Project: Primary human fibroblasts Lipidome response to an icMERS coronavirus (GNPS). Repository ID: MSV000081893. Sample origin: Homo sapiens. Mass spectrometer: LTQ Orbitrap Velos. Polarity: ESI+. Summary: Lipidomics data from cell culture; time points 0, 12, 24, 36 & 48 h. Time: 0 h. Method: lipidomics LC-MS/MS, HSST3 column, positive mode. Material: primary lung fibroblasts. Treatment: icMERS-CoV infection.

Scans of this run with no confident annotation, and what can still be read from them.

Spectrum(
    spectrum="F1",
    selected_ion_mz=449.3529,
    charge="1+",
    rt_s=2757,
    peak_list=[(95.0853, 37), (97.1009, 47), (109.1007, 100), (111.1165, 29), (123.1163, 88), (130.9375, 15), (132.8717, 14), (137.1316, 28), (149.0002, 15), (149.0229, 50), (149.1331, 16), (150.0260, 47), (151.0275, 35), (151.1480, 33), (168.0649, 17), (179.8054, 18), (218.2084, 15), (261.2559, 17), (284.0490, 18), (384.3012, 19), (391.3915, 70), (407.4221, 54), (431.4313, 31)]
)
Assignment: Small ions: 151.1480 C11H19+, 123.1163 C9H15+, 109.1007 C8H13+, 97.1009 C7H13+, 95.0853 C7H11+.

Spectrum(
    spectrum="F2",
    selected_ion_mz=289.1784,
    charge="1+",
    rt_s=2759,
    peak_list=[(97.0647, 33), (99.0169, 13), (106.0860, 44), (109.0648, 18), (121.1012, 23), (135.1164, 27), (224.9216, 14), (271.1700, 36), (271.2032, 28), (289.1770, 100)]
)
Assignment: Best ion formula, uncertain: C18H25O3+.

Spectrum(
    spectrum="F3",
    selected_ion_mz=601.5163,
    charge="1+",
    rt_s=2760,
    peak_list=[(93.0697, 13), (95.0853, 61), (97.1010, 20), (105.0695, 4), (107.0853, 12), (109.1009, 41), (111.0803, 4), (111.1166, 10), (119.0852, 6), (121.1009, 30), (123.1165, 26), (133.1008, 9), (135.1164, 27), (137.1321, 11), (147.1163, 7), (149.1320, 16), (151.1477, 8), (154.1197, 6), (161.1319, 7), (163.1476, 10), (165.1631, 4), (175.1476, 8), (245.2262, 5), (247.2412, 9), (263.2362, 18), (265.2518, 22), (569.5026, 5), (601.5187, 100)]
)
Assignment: Fragments: 109.1009 C8H13+, 95.0853 C7H11+. C39H69O4+; most likely C39H70O5 as [M+H-H2O]+. No structure assigned.

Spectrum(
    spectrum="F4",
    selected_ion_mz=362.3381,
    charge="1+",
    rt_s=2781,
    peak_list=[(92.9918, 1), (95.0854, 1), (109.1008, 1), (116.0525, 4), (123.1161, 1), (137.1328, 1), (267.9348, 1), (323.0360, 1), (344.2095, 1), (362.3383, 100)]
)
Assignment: Small ions: 137.1328 C10H17+, 123.1161 C9H15+, 109.1008 C8H13+, 95.0854 C7H11+.

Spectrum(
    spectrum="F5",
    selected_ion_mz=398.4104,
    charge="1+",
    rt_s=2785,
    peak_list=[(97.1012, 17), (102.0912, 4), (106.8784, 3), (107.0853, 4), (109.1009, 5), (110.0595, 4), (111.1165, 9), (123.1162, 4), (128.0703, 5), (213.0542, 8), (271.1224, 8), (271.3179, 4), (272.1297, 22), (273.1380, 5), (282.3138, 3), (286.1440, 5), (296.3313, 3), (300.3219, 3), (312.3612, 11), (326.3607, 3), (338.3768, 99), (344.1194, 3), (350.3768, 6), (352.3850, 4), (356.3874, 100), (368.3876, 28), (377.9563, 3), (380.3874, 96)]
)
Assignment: Small ions: 111.1165 C8H15+, 109.1009 C8H13+, 97.1012 C7H13+.

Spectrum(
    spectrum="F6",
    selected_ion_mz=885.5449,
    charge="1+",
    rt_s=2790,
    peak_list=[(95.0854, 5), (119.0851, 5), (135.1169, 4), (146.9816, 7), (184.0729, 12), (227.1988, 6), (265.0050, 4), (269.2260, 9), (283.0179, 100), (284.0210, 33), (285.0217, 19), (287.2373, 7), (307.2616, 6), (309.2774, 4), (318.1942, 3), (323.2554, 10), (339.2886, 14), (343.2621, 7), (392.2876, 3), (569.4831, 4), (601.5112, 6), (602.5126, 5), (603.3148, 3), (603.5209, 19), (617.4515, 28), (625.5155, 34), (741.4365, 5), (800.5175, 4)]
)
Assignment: Best ion formula, uncertain: C47H82O13P+.

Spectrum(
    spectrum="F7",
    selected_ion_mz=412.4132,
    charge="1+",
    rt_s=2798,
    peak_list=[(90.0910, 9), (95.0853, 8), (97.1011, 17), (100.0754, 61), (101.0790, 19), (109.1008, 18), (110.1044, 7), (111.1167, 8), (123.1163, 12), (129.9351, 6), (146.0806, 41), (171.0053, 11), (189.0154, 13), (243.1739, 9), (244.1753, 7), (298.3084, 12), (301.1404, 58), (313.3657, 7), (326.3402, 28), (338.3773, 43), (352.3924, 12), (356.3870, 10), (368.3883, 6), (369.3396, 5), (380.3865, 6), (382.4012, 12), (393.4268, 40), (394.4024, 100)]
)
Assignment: Neutral losses: H2O to 394.4024, C2H4O2 to 352.3924. Small ions: 146.0806 C6H12NO3+, 123.1163 C9H15+, 109.1008 C8H13+, 100.0754 C5H10NO+, 97.1011 C7H13+.

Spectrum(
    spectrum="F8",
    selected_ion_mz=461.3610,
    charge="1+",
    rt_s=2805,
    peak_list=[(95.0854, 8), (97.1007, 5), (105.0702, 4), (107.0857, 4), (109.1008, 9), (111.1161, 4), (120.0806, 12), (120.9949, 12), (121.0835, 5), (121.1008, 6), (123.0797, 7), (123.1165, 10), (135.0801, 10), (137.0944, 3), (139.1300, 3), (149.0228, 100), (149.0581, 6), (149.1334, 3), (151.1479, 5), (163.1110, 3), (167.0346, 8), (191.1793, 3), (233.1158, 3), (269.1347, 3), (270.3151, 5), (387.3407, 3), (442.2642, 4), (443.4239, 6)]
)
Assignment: Small ions: 135.0801 C9H11O+, 123.1165 C9H15+, 120.0806 C8H10N+, 109.1008 C8H13+, 95.0854 C7H11+.

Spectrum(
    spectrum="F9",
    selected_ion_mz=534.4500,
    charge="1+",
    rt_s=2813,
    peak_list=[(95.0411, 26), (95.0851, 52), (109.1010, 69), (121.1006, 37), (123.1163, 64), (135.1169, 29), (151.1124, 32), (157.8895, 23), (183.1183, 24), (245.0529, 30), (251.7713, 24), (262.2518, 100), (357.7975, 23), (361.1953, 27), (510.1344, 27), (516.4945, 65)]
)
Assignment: Small ions: 135.1169 C10H15+, 123.1163 C9H15+, 121.1006 C9H13+, 109.1010 C8H13+, 95.0851 C7H11+.

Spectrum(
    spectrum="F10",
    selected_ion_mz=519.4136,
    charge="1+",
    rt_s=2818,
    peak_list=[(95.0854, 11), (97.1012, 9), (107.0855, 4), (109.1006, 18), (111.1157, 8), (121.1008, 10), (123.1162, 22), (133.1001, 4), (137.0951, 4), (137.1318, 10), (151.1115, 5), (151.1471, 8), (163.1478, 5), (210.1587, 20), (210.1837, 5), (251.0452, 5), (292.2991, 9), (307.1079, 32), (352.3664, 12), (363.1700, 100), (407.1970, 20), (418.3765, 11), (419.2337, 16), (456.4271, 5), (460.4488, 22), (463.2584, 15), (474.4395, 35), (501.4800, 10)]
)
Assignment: Small ions: 137.1318 C10H17+, 123.1162 C9H15+, 121.1008 C9H13+, 109.1006 C8H13+, 95.0854 C7H11+.

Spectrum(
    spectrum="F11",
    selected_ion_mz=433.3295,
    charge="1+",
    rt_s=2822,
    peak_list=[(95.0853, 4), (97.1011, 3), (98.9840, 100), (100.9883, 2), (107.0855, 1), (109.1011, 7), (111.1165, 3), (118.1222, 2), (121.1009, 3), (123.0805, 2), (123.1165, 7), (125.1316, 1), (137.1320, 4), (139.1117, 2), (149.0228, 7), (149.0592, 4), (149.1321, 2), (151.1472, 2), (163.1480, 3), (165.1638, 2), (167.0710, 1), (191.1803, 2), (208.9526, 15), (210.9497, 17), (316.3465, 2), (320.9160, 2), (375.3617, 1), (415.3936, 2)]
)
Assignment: Best ion formula, uncertain: C27H45O4+. A better scan would help confirm this. Some main peaks are unassigned, so the spectrum may be mixed.

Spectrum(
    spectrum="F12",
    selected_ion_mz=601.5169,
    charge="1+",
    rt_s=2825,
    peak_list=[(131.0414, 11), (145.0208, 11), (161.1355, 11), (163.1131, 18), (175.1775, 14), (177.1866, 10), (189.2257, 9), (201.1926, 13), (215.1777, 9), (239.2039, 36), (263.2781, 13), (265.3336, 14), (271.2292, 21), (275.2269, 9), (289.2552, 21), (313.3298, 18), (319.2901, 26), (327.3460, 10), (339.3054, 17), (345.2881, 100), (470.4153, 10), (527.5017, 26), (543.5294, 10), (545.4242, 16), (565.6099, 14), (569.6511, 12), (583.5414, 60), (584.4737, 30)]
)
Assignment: Best ion formula, uncertain: C39H69O4+.

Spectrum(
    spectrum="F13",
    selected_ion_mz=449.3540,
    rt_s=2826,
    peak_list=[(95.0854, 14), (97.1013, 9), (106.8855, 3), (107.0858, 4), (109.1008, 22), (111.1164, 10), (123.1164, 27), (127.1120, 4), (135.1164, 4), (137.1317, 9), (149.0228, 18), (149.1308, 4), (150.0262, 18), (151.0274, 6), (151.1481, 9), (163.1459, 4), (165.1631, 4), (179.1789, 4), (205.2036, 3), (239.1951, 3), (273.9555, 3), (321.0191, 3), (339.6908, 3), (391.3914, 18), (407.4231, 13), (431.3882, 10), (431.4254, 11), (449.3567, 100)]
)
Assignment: Small ions: 123.1164 C9H15+, 111.1164 C8H15+, 109.1008 C8H13+, 97.1013 C7H13+, 95.0854 C7H11+.

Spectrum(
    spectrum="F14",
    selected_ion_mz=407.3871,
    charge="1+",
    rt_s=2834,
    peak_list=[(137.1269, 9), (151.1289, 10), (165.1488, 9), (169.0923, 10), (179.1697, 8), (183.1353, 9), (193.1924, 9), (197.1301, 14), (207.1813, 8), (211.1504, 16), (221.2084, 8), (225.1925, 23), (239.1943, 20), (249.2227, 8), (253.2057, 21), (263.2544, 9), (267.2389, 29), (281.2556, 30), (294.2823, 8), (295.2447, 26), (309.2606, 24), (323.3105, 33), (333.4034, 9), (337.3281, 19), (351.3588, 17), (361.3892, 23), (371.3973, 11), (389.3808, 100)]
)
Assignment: Ion formula C27H51O2+; adduct and structure open. A better scan would help confirm this. Some main peaks are unassigned, so the spectrum may be mixed.

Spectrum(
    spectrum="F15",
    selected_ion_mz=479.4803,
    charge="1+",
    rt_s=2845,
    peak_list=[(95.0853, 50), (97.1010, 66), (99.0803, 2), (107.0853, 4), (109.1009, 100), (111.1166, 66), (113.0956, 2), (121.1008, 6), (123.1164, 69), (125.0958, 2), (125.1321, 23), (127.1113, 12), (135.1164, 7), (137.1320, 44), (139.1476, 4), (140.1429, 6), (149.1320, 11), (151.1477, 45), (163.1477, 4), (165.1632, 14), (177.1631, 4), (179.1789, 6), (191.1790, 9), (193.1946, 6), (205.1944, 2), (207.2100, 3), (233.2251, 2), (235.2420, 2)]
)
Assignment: Best ion formula, uncertain: C32H63O2+. A better scan would help confirm this.

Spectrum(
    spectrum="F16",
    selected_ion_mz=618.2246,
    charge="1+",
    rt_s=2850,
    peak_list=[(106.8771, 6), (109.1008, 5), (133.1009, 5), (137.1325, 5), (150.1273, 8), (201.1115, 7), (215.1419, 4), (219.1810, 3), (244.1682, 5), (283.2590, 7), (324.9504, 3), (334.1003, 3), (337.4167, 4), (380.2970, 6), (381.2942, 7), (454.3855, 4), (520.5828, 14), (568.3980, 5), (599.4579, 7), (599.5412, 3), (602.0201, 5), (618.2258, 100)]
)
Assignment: Small ions: 150.1273 C10H16N+, 137.1325 C10H17+, 133.1009 C10H13+, 109.1008 C8H13+.

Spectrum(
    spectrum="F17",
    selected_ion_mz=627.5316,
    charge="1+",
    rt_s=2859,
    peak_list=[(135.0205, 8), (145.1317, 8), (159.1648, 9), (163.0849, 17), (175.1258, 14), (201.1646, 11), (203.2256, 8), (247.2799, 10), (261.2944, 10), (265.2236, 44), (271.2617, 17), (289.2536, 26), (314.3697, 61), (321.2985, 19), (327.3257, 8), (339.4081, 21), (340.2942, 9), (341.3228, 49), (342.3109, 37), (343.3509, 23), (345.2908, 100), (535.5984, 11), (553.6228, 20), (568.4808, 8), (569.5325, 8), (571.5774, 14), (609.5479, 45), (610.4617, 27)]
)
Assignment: Best ion formula, uncertain: C41H71O4+. Some main peaks are unassigned, so the spectrum may be mixed.

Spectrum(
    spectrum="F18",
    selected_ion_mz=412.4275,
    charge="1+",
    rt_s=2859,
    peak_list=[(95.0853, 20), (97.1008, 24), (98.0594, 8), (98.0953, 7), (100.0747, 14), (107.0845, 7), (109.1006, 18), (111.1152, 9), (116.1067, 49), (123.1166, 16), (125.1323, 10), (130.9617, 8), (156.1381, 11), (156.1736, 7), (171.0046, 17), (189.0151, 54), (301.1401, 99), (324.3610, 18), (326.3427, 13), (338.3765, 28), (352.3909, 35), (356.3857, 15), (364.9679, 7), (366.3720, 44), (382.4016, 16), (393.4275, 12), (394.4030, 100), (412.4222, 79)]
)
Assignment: Small ions: 123.1166 C9H15+, 116.1067 C6H14NO+, 109.1006 C8H13+, 97.1008 C7H13+, 95.0853 C7H11+.

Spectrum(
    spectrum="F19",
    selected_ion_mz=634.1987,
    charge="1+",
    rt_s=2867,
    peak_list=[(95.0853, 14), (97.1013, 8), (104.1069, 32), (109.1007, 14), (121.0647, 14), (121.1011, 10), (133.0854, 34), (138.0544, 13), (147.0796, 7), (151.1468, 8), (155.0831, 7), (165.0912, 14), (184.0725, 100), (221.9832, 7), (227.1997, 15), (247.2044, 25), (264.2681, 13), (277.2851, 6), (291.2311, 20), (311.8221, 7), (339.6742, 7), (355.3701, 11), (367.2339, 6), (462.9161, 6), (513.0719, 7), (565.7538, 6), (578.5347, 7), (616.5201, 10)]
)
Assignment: Small ions: 133.0854 C6H13O3+, 121.0647 C8H9O+, 109.1007 C8H13+, 104.1069 C5H14NO+, 95.0853 C7H11+.
